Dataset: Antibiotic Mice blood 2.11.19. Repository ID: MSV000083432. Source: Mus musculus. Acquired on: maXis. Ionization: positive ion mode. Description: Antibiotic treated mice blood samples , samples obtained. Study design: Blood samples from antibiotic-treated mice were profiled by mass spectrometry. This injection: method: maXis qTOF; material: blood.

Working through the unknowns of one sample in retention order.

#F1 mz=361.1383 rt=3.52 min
199.0862 <347> [C12H11N2O+]
200.0929 <499> [C9H14NO4+]
213.1038 <550>
214.1089 <392>
227.0866 <258>
227.1117 <310>
241.0956 <409> [C14H13N2O2+]
255.1127 <575> [C15H15N2O2+]
273.1216 <999> [C15H17N2O3+]
283.1044 <329>
-> Best ion formula, uncertain: C18H21N2O6+.

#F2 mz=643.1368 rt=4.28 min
110.0698 <74>
162.1339 <54> [C5H16N5O+]
331.9435 <62>
332.2063 <44>
333.0175 <126>
333.0628 <999>
334.0662 <119>
335.0638 <70>
349.2259 <44>
387.2186 <41>
-> Best ion formula, uncertain: C24H28N8NaO8S2+. This scan alone may not settle the call.

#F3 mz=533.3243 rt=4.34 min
126.0206 <999> [C2H8NO3S+]
161.1307 <236> [C12H17+]
173.0965 <150> [C12H13O+]
175.1057 <141>
208.0615 <199> [C10H10NO4+]
213.1605 <146> [C11H21N2O2+]
288.1249 <157> [C13H22NO4S+]
337.2512 <276>
462.2690 <177> [C26H40NO4S+]
480.2902 <314>
-> [M+NH4]+ of C26H45NO7S; best candidate, uncertain: taurohyocholic acid, CC(CCC(=O)NCCS(=O)(=O)O)C1CCC2C3C(O)C(O)C4CC(O)CCC4(C)C3CCC12C. Class: Steroids and steroid derivatives.
Structure candidates for C26H45NO7S [M+NH4]+, most likely first: taurohyocholic acid, CC(CCC(=O)NCCS(=O)(=O)O)C1CCC2C3C(O)C(O)C4CC(O)CCC4(C)C3CCC12C: 0.54; CC(CCC(=O)NCCS(=O)(=O)O)C1CCC2C3(O)CCC4CC(O)CCC4(C)C3CC(O)C12C: 0.12; CC(CCC(=O)NCCS(=O)(=O)O)C1CCC2(O)C3C(O)CC4CC(O)CCC4(C)C3CCC12C: 0.05; CC(CCC(=O)NCCS(=O)(=O)O)C1CCC2C3C(O)CC4CC(O)CCC4(C)C3(O)CCC12C: 0.03; not listed: 0.26

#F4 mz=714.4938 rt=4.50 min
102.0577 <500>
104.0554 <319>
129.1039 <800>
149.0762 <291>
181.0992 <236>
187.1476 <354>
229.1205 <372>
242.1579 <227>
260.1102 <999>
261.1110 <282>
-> No formula scored well. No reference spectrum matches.

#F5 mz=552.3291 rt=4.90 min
86.0950 <133> [C5H12N+]
104.1065 <227> [C5H14NO+]
125.0016 <53>
184.0241 <23>
184.0730 <999>
185.0766 <67>
186.0717 <33>
201.1647 <29>
286.1527 <24>
552.3221 <24> [C26H51NO9P+ precursor]
-> Tentatively the lipid LPC 18:2;O2 (C26H50NO9P, [M+H]+).

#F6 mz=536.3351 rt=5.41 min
86.0968 <55> [C5H12N+]
104.1071 <242> [C5H14NO+]
105.1072 <27>
125.0008 <122> [C2H6O4P+]
184.0736 <999>
185.0765 <55>
335.2470 <20>
518.3150 <22>
519.3251 <30>
-> Tentatively the lipid LPC 18:2;O (C26H50NO8P, [M+H]+).

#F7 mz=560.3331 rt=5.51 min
98.9858 <88>
104.1056 <171> [C5H14NO+]
169.1032 <68>
183.1108 <86>
184.0390 <64> [C11H6NO2+]
184.0737 <999>
185.0748 <108>
195.0724 <63>
297.1869 <74>
394.2945 <63> [C23H40NO4+]
-> Likely the lipid PC 20:3 (C28H50NO8P, [M+H]+).

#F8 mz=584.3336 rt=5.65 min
86.0948 <73>
104.1048 <138>
125.0006 <34>
184.0731 <999>
185.0741 <100>
558.0061 <28>
566.3272 <43> [C30H49NO7P+]
-> Tentatively the lipid LPC 22:6;O (C30H50NO8P, [M+H]+).

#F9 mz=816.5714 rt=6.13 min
110.0708 <175>
120.0813 <124> [C8H10N+]
130.0673 <200>
184.0739 <999>
185.0773 <75>
186.0834 <131>
209.1375 <69> [C9H21O5+]
231.1306 <64>
733.6817 <68>
776.1714 <71>
-> Tentatively the lipid PC 36:3;O2 (C44H82NO10P, [M+H]+).

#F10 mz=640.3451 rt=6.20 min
110.0589 <97> [C6H8NO+]
122.0650 <78>
140.0718 <196>
152.0704 <168> [C8H10NO2+]
184.0703 <96>
188.0918 <397> [C8H14NO4+]
337.2732 <999> [C21H37O3+]
338.2812 <207>
538.2891 <82>
556.2936 <84>
-> Best ion formula, uncertain: C29H55NO12P+. Class: Glycerophospholipids.
Structure candidates for C29H54NO12P [M+H]+, most likely first: Hexosyl LPE 18:2, CCCCCC=CCC=CCCCCCCCC(=O)OC(CO)COP(=O)(O)OCCNC1OC(CO)C(O)C(O)C1O: 0.15; CCCCCC=CCC=CCCCCCCCC(=O)OCC(O)COP(=O)(O)OCCNCC1(O)OCC(O)C(O)C1O: 0.15; CCCCCC=CCC=CCCCCCCCC(=O)OC(CO)COP(=O)(O)OCCNCC1(O)OCC(O)C(O)C1O: 0.15; not listed: 0.55

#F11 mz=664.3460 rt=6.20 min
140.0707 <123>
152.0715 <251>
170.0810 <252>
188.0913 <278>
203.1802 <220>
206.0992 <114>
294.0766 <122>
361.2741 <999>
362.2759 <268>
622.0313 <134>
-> Fragments with one fitting formula: 152.0715 C8H10NO2+. No formula scored well. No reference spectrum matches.

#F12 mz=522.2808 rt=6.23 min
95.0858 <92> [C7H11+]
123.1127 <93>
135.1163 <78> [C10H15+]
149.1314 <94> [C11H17+]
173.0175 <115>
184.0720 <157>
185.0774 <135>
337.2729 <999> [C21H37O3+]
338.2798 <242> [C17H41NO3P+]
339.2802 <94>
-> Tentatively the lipid LPS 18:2 (C24H44NO9P, [M+H]+).

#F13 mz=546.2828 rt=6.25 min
91.0531 <380> [C7H7+]
105.0706 <302> [C8H9+]
129.0519 <209>
131.0857 <483> [C10H11+]
133.1002 <214> [C10H13+]
173.0209 <309> [C3H10O6P+]
185.1341 <214>
203.1804 <423> [C15H23+]
361.2731 <999> [C23H37O3+]
362.2759 <338>
-> Likely the lipid LPS 20:4 (C26H44NO9P, [M+H]+).

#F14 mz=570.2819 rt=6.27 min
98.9853 <173> [H4O4P+]
105.0681 <212>
117.0710 <273> [C9H9+]
131.0838 <269> [C10H11+]
133.1004 <346> [C10H13+]
157.1002 <188> [C12H13+]
207.9976 <392>
385.2744 <999> [C25H37O3+]
386.2467 <159>
386.2773 <278>
-> Tentatively the lipid LPS 22:6 (C28H44NO9P, [M+H]+).

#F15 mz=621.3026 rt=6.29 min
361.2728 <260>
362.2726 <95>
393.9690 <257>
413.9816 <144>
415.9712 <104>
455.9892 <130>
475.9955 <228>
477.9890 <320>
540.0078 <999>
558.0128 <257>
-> The ion is C29H50O12P+. Much of the strong signal is not assigned to this ion.

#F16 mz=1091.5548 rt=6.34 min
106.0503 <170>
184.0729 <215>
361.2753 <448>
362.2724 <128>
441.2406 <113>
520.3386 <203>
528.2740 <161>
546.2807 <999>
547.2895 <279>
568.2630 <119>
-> Best ion formula, uncertain: C52H89N2O18P2+. Another ion of the same compound would help confirm this. Much of the strong signal is not assigned to this ion.

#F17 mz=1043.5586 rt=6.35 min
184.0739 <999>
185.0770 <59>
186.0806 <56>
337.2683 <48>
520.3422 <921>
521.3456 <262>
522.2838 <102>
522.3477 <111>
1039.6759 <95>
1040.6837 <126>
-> Best ion formula, uncertain: C48H89N2O18P2+. Another ion of the same compound would help confirm this. Much of the strong signal is not assigned to this ion.

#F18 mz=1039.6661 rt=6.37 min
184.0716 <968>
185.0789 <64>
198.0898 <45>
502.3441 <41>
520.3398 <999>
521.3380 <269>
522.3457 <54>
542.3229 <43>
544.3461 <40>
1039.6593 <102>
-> Best ion formula, uncertain: C52H101N2O14P2+. Much of the strong signal is not assigned to this ion.

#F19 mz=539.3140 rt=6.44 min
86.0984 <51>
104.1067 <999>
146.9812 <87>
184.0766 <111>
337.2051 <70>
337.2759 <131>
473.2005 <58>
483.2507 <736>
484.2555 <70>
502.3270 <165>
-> Precursor loses C4H8 to 483.2507. Fragments with one fitting formula: 104.1067 C5H14NO+. Often a marker: 104.1067 (choline); isomers are possible. No formula scored well. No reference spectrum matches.

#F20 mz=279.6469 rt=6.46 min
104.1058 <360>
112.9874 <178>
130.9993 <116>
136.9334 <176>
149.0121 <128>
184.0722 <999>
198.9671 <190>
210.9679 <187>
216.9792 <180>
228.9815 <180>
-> No formula scored well. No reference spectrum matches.

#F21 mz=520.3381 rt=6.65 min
86.0937 <54>
104.1065 <233> [C5H14NO+]
146.9797 <91>
184.0741 <999>
185.0790 <69>
313.2698 <108>
459.2479 <306>
460.2476 <69>
502.3307 <38>
520.3398 <37> [C26H51NO7P+ precursor]
-> Tentatively the lipid LPC 18:2 (C26H50NO7P, [M+H]+).

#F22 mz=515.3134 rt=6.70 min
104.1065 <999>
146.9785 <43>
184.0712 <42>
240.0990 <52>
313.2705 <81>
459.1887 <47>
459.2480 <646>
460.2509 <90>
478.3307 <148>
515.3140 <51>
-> Precursor loses C4H8 to 459.2480. Fragments with one fitting formula: 104.1065 C5H14NO+. Often a marker: 104.1065 (choline); isomers are possible. No formula scored well. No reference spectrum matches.

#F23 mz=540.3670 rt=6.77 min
86.0946 <58>
104.0843 <59>
104.1068 <362> [C5H14NO+]
124.9988 <85> [C2H6O4P+]
163.0151 <50> [C5H8O4P+]
184.0732 <999>
185.0725 <47>
339.2841 <57>
522.3478 <49>
540.3630 <105> [C26H55NO8P+ precursor]
-> Ion C26H55NO8P+, likely [M+H]+ of C26H54NO8P; structure open. Class: Glycerophospholipids.

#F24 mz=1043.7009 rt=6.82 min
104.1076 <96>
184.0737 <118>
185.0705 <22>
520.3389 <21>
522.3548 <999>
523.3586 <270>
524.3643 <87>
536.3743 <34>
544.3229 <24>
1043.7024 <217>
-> The ion is C52H105N2O14P2+. Much of the strong signal is not assigned to this ion.

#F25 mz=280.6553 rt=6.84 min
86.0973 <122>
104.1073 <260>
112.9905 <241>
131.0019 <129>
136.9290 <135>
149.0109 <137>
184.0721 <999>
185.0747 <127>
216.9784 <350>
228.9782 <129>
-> No formula scored well. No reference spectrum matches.

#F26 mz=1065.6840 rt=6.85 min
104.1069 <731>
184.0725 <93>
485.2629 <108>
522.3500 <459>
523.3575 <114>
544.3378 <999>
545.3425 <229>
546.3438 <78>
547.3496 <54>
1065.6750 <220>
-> The ion is C52H104N2NaO14P2+. Much of the strong signal is not assigned to this ion.

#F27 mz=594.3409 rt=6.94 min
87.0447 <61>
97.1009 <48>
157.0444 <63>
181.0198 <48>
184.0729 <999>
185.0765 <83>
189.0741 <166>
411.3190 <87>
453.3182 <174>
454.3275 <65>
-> Precursor loses C2H8NO4P to 453.3182. Fragments with one fitting formula: 87.0447 C4H7O2+. No formula scored well. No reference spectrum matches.

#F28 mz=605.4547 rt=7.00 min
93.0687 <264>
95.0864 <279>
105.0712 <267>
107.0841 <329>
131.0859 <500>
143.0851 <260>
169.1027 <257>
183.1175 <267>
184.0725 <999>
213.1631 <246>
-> Fragments with one fitting formula: 143.0851 C11H11+, 131.0859 C10H11+, 95.0864 C7H11+. No formula scored well. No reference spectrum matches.

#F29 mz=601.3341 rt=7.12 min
98.1053 <54>
109.0241 <74>
153.1270 <50> [C10H17O+]
155.0133 <116>
157.0215 <54>
163.0829 <48>
184.0682 <110>
341.3022 <999> [C21H41O3+]
342.2699 <51>
342.3077 <309>
-> Tentatively the lipid LPI 18:0 (C27H53O12P, [M+H]+).

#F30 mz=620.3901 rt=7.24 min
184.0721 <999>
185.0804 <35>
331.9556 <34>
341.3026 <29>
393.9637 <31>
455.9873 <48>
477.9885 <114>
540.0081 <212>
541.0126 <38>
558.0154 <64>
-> Best ion formula, uncertain: C31H59NO9P+.

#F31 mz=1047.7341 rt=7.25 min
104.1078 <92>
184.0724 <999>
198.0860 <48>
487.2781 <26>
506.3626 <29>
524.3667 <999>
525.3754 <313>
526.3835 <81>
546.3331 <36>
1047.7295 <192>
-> Best ion formula, uncertain: C52H109N2O14P2+. Much of the strong signal is not assigned to this ion.

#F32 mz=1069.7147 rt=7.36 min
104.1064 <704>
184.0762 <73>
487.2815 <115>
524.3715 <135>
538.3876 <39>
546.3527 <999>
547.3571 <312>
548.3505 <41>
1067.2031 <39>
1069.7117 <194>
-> The ion is C52H108N2NaO14P2+. Much of the strong signal is not assigned to this ion.

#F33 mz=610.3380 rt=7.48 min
85.0288 <76> [C4H5O2+]
95.0846 <85> [C7H11+]
98.9819 <57>
159.0621 <55>
183.8509 <75>
184.0732 <999>
185.0756 <108>
341.3173 <88> [C25H41+]
425.2706 <58>
425.3283 <305> [C25H45O5+]
-> Tentatively the lipid PS 22:1;O (C28H52NO11P, [M+H]+).

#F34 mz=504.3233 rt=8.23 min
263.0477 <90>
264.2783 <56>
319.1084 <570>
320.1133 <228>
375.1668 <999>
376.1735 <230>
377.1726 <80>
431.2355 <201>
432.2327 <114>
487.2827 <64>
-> Best ion formula, uncertain: C29H47NO4P+. This scan alone may not settle the call. Much of the strong signal is not assigned to this ion.
